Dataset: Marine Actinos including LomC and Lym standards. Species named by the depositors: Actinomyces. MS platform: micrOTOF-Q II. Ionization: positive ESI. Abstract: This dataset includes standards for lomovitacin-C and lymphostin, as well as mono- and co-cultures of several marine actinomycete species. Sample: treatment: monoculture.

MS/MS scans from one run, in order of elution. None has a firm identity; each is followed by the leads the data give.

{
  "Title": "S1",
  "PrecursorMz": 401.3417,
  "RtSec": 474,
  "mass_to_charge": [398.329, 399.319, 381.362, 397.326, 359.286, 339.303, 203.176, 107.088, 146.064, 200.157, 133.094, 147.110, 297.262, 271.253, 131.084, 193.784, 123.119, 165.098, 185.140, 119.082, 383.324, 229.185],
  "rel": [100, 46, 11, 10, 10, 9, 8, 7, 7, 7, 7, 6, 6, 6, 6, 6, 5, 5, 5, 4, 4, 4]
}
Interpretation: Best ion formula, uncertain: C27H45O2+. A better scan would help confirm this. Much of the strong signal is not assigned to this ion.

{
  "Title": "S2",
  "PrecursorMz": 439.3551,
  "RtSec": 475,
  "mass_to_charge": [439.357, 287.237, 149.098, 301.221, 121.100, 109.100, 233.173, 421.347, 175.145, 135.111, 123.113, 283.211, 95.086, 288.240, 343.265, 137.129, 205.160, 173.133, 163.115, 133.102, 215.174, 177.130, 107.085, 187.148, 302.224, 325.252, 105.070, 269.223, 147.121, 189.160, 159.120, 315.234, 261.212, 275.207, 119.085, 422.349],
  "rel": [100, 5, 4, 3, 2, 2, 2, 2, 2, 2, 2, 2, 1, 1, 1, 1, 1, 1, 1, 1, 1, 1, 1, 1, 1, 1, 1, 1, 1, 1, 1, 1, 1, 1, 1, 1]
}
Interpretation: Composition C30H47O2+; not identified further. A better scan would help confirm this. (p = 0.95).
Assigned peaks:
- 95.086: C7H11+
- 105.070: C8H9+
- 107.085: C8H11+
- 109.100: C8H13+
- 119.085: C9H11+
- 121.100: C9H13+
- 133.102: C10H13+
- 149.098: C10H13O+
- 173.133: C13H17+
- 177.130: C12H17O+
- 187.148: C14H19+
- 205.160: C14H21O+
- 287.237: C20H31O+
- 315.234: C21H31O2+
- 325.252: C23H33O+
- 343.265: C23H35O2+ (loss of C7H12)
- 421.347: C30H45O+ (loss of H2O)
- 439.357: C30H47O2+ (precursor)

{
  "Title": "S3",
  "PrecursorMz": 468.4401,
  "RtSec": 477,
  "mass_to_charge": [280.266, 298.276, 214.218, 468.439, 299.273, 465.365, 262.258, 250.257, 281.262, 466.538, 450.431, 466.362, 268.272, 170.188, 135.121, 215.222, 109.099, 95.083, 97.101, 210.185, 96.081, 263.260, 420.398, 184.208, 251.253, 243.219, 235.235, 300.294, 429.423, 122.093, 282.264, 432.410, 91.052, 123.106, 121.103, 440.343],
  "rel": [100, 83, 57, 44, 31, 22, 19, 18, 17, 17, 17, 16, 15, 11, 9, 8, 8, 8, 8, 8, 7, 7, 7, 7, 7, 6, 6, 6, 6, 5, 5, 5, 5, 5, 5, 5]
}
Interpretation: Losses from the precursor: H2O to 450.431. Tentative formulas, best first: C29H58NO3+, score 0.65. If right, neutral C29H57NO3, [M+H]+. If C29H58NO3+: assigned ions: 450.431 C29H56NO2+, 298.276 C18H36NO2+, 280.266 C18H34NO+, 214.218 C13H28NO+, 210.185 C13H24NO+, 184.208 C12H26N+, 121.103 C9H13+, 97.101 C7H13+, 96.081 C6H10N+, 91.052 C7H7+. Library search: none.

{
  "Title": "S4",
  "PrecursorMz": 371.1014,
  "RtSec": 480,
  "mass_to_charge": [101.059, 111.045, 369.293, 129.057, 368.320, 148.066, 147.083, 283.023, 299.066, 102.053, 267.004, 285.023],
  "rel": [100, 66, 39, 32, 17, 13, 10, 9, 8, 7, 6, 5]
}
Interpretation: Best ion formula, uncertain: C16H19O10+. (p = 0.64).
Assigned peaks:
- 101.059: C5H9O2+
- 111.045: C6H7O2+
- 285.023: C11H9O9+ (loss of C5H10O)

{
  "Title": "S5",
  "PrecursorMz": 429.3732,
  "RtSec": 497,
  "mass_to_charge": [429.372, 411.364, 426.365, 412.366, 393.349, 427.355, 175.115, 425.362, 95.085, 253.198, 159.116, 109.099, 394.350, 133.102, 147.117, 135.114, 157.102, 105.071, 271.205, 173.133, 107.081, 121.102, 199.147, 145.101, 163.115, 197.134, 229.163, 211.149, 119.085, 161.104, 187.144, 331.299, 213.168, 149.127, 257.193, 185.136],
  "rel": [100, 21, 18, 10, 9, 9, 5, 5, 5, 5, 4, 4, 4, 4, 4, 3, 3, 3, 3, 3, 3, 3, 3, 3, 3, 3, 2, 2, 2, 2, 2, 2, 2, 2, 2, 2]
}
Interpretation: Best ion formula, uncertain: C29H49O2+. (p = 0.80).
Assigned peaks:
- 95.085: C7H11+
- 105.071: C8H9+
- 119.085: C9H11+
- 121.102: C9H13+
- 133.102: C10H13+
- 145.101: C11H13+
- 147.117: C11H15+
- 157.102: C12H13+
- 159.116: C12H15+
- 173.133: C13H17+
- 197.134: C15H17+
- 199.147: C15H19+
- 211.149: C16H19+
- 257.193: C18H25O+
- 271.205: C19H27O+
- 331.299: C23H39O+ (loss of C6H10O)
- 393.349: C29H45+ (loss of 2 H2O)
- 411.364: C29H47O+ (loss of H2O)
- 429.372: C29H49O2+ (precursor)

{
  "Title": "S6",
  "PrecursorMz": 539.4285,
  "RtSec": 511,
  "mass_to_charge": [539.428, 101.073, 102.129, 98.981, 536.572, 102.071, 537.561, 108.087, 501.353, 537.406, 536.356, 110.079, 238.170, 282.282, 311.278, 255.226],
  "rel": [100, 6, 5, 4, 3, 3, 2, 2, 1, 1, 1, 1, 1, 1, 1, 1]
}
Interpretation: Fragments with one fitting formula: 102.129 C6H16N+, 101.073 C4H9N2O+. No formula scored well. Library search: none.

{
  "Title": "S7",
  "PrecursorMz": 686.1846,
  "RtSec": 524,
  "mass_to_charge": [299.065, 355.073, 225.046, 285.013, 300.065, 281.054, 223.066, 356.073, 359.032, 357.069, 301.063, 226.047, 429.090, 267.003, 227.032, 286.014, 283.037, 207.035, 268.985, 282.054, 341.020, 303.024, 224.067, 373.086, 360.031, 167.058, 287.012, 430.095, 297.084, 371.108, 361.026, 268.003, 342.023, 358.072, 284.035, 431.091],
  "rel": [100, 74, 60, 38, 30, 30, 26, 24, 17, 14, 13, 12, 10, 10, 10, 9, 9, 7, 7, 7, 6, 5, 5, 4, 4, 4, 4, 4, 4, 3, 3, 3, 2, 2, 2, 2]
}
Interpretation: Tentative formulas, best first: C29H37NO16P+, score 0.16. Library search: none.

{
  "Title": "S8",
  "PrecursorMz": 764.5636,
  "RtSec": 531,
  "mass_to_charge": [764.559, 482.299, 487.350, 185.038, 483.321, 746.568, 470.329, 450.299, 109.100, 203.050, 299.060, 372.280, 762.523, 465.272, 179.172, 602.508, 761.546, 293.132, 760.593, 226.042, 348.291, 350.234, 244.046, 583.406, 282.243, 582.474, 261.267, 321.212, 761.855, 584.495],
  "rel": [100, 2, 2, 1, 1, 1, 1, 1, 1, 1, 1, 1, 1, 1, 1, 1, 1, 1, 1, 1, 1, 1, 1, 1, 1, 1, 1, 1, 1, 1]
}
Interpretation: Best ion formula, uncertain: C42H79NNaO9+. This ion alone may not settle the call. (p = 0.58).
Assigned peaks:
- 244.046: C9H10NO7+
- 470.329: C22H48NO9+
- 602.508: C36H69NNaO4+
- 764.559: C42H79NNaO9+ (precursor)

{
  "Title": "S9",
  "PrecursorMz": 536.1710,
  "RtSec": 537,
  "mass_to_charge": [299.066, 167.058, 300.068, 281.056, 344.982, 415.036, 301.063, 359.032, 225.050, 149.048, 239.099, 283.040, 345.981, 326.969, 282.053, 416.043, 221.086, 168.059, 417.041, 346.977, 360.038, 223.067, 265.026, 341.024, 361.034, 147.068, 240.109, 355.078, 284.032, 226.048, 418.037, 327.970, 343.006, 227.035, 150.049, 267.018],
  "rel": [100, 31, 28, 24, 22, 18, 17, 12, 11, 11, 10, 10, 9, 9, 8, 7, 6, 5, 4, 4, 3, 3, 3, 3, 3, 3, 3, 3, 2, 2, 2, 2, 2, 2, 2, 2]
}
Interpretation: Reads as siloxane background ion. A better scan would help confirm this. (p = 0.92)

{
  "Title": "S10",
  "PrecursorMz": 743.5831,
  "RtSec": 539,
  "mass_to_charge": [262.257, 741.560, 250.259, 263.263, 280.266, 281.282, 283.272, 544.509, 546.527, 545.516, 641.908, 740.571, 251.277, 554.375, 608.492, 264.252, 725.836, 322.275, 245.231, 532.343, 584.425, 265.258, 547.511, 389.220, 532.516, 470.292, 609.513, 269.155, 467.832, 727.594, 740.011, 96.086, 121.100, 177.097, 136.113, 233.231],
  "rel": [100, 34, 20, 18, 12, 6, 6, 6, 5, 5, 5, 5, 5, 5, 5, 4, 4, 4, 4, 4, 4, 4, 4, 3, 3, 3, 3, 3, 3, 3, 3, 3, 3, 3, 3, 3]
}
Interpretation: Best ion formula, uncertain: C41H79N2O9+. Much of the strong signal is not assigned to this ion.

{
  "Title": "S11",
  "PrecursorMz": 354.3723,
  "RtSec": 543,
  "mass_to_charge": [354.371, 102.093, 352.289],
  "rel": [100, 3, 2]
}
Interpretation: [M+H]+ of C23H47NO; a weak lead is amylamine-C18:0, CCCCCCCCCCCCCCCCCC(=O)NCCCCC or something close to it. A better scan would help confirm this. (p = 0.69).
Chance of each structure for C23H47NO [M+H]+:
- 0.17 N-(3-methylbutyl)octadecanamide, CCCCCCCCCCCCCCCCCC(=O)NCCC(C)C
- 0.08 N-nonyltetradecanamide, CCCCCCCCCCCCCC(=O)NCCCCCCCCC
- 0.08 N-octadecylpentanamide, CCCCCCCCCCCCCCCCCCNC(=O)CCCC
- 0.06 amylamine-C18:0, CCCCCCCCCCCCCCCCCC(=O)NCCCCC
- 0.61 something else
Assigned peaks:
- 102.093: C5H12NO+
- 354.371: C23H48NO+ (precursor)

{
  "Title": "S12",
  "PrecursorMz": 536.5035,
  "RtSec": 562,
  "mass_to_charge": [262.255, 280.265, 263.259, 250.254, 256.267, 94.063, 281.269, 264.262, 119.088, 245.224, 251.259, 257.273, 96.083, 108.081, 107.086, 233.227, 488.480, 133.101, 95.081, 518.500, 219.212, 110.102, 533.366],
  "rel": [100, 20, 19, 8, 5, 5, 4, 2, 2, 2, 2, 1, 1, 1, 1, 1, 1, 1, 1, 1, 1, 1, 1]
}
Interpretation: Tentatively the lipid Cer 34:2;O2 (C34H65NO3, [M+H]+). (p = 0.54).
Assigned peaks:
- 94.063: C6H8N+
- 250.254: C17H32N+
- 256.267: C16H34NO+
- 262.255: C18H32N+
- 280.265: C18H34NO+
